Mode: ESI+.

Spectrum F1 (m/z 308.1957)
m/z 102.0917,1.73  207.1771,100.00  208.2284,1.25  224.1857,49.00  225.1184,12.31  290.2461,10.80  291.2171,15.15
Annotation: Ion formula C16H26N3O3+; adduct and structure open. This scan alone may not settle the call. Much of the strong signal is not assigned to this ion. It comes off at 10.8 min.

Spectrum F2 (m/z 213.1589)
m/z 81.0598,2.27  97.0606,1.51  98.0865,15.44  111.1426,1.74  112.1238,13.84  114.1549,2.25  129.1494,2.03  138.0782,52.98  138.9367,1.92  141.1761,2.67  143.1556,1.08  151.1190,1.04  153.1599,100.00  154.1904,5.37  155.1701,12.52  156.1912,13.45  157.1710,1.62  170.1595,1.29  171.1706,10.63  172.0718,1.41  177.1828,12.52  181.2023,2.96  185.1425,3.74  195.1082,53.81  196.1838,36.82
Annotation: Ion formula probably C11H21N2O2+. It comes off at 10.7 min.

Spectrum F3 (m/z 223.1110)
m/z 91.0540,2.68[C7H7+ loss of C9H8O]  95.0856,1.05  105.0333,25.02[C7H5O+ loss of C9H10]  106.9042,1.70  107.0854,1.22  109.1013,1.41  117.0697,5.66[C9H9+ loss of C7H6O]  121.1009,2.23  123.0799,1.50  123.1162,1.40  125.0956,1.19  135.0804,1.32  137.1322,0.95  139.0748,1.15  145.0645,54.25[C10H9O+ loss of C6H6]  145.0995,0.94  149.1322,2.02  153.0907,1.45  163.1478,2.24  164.9573,21.98  165.1272,1.89  166.1221,1.07  167.1061,1.44  177.1267,1.55  177.1630,1.00  178.1221,1.92  179.1265,1.38  182.9682,1.76  187.1481,1.09  194.1047,1.30  195.1169,1.15  205.1008,21.44[C16H13+ loss of H2O]  205.1215,1.96  205.1582,3.68  205.1948,1.51  223.1113,100.00[precursor]
Annotation: Ion C16H15O+, likely [M+H]+ of C16H14O; structure open. It comes off at 10.6 min.
Structure candidates for C16H14O [M+H]+, most likely first: Dypnone, CC(=CC(=O)c1ccccc1)c1ccccc1: 27%; 2-methyl-1,3-diphenylprop-2-en-1-one, CC(=Cc1ccccc1)C(=O)c1ccccc1: 4%; none of these: 69%

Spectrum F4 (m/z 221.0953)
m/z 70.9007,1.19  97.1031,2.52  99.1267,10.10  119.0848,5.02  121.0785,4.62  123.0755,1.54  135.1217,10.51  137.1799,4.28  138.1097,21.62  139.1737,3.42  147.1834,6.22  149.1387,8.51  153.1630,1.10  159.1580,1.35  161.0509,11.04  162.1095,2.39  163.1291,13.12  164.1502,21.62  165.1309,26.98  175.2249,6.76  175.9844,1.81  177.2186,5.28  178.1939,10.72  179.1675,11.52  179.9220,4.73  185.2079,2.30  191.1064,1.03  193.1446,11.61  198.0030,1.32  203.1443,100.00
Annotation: Ion formula C16H13O+; adduct and structure open. This scan alone may not settle the call. Much of the strong signal is not assigned to this ion. It comes off at 10.5 min.

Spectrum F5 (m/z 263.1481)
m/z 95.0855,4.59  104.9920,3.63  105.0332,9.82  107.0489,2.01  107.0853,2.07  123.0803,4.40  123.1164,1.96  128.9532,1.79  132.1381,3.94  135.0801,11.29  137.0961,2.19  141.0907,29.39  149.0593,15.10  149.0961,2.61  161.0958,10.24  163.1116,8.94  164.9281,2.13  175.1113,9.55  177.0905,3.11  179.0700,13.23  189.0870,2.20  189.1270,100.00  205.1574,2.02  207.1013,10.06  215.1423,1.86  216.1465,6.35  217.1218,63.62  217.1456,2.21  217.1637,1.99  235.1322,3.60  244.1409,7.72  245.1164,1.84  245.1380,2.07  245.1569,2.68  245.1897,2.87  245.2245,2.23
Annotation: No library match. No formula scored well. By mass alone: 163.1116 C11H15O+, 141.0907 C8H13O2+. It comes off at 10.1 min.

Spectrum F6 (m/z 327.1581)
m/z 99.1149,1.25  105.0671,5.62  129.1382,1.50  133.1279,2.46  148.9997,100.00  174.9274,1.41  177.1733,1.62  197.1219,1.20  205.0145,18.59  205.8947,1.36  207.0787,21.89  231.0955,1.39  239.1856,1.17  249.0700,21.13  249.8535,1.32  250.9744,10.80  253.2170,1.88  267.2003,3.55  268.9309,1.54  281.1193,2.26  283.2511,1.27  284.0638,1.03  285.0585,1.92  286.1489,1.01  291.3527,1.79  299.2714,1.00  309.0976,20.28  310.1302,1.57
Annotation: Ion formula C20H23O4+; adduct and structure open. This scan alone may not settle the call. Much of the strong signal is not assigned to this ion. It comes off at 10.4 min.

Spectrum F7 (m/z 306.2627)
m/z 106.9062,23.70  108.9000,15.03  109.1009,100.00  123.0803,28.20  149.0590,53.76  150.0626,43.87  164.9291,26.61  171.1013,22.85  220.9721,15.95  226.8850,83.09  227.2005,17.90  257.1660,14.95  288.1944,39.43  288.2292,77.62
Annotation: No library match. No formula scored well. It comes off at 10.3 min.

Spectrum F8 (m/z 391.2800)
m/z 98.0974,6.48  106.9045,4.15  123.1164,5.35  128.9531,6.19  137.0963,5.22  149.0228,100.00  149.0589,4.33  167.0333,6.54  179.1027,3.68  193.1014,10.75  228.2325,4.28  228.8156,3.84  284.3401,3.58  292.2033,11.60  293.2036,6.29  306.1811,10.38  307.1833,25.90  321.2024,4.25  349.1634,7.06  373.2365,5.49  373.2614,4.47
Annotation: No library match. No formula scored well. By mass alone: 137.0963 C9H13O+, 123.1164 C9H15+. It comes off at 10.5 min.

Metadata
Organism: Homo sapiens
Mass spectrometer: LTQ Orbitrap Velos
Material: primary human airway epithelial cells
Extract: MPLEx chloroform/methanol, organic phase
Treatment: mock infection
Method: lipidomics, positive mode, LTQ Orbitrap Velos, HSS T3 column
Time: 12 h
Project: Primary human airway epithelial cells lipidome response to an icMERS coronavirus
Accession: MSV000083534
